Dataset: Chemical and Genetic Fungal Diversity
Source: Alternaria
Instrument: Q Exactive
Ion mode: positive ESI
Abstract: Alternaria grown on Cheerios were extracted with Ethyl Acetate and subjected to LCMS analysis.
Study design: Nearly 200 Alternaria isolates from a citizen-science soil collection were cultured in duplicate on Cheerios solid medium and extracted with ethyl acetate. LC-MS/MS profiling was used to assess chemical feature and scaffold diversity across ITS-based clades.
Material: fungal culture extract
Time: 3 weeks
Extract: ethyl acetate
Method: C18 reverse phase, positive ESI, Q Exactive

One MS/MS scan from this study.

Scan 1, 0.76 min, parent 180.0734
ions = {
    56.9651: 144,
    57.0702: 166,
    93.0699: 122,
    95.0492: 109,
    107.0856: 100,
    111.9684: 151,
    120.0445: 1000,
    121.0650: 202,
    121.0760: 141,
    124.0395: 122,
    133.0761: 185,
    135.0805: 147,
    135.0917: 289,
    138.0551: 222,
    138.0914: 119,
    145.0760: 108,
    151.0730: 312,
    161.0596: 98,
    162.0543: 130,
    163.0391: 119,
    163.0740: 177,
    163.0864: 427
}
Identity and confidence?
Tentative composition C10H11O3+. What was isolated is the M+1 isotope of that ion.
